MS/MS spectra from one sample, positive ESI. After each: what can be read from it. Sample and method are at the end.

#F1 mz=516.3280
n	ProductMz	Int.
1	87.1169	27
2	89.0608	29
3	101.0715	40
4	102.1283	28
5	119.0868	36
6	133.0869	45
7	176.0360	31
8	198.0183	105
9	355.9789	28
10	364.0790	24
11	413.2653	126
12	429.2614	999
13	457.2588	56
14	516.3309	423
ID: Tentative composition C28H47NNaO6+. Confidence 0.65. Elutes at 0.8 min.
Peak assignments: m/z 429.2614 C24H38NaO5+ loss of C4H9NO | m/z 457.2588 C25H38NaO6+ loss of C3H9N | m/z 516.3309 C28H47NNaO6+ (precursor)

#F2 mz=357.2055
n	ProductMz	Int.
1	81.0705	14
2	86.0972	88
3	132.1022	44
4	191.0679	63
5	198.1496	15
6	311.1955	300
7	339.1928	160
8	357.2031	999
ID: Unassigned. Elutes at 0.8 min.

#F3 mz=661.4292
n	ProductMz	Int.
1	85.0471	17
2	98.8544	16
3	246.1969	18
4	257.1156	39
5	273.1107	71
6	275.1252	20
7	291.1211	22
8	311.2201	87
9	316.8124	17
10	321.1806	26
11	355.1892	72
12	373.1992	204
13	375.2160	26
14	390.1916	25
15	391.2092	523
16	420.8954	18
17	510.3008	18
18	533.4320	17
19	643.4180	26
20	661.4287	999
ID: Tentative composition C36H62NaO9+. Confidence 0.70. Elutes at 0.9 min.
Peak assignments: m/z 257.1156 C14H18NaO3+ | m/z 273.1107 C14H18NaO4+ | m/z 291.1211 C14H20NaO5+ | m/z 311.2201 C16H32NaO4+ | m/z 355.1892 C20H28NaO4+ | m/z 373.1992 C20H30NaO5+ | m/z 375.2160 C20H32NaO5+ | m/z 391.2092 C20H32NaO6+ | m/z 643.4180 C36H60NaO8+ loss of H2O | m/z 661.4287 C36H62NaO9+ (precursor)

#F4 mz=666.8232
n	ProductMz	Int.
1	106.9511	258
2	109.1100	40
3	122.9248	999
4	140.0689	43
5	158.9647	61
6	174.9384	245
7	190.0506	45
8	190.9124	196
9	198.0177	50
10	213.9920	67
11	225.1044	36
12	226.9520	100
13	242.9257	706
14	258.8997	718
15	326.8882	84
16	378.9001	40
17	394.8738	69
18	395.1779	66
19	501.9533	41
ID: Reads as inorganic or metal-containing ion. Confidence 0.80. Elutes at 0.7 min.

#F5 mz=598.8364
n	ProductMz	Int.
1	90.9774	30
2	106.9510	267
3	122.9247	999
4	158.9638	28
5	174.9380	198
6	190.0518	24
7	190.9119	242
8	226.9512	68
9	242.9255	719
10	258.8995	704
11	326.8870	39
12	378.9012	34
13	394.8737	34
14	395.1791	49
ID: Reads as inorganic or metal-containing ion. Confidence 0.80. Elutes at 0.7 min.

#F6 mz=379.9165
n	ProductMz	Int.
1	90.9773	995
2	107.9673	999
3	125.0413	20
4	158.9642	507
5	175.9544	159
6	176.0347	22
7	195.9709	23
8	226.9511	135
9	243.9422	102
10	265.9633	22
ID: Reads as inorganic or metal-containing ion. Confidence 0.80. Elutes at 0.7 min.

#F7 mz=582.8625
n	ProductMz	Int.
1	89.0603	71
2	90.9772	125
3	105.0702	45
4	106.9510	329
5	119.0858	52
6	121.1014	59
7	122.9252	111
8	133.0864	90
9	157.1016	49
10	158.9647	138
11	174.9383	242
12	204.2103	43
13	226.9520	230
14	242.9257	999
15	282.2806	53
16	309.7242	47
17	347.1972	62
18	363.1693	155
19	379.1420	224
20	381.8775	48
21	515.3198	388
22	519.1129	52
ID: Reads as inorganic or metal-containing ion. A better scan would help confirm this. Confidence 0.78. Elutes at 0.9 min.

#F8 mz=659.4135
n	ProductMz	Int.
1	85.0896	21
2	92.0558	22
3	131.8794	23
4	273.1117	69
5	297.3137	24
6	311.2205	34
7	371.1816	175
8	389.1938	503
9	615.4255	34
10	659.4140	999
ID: Likely formula C36H60O9 ([M+Na]+, ion C36H60NaO9+). Confidence 0.81. Elutes at 0.8 min.
Peak assignments: m/z 273.1117 C14H18NaO4+ | m/z 311.2205 C16H32NaO4+ | m/z 389.1938 C20H30NaO6+ | m/z 615.4255 C35H60NaO7+ loss of CO2 | m/z 659.4140 C36H60NaO9+ (precursor)

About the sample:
Species: Stachytarpheta cayennensis
Acquired on: Q Exactive
Preparation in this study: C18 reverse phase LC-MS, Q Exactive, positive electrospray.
Sample: extract: methanol-water (4:1); material: plant; method: C18 reverse phase, positive mode, Q Exactive; latitude and longitude as deposited: 21.64 N, 158.07 W
Title: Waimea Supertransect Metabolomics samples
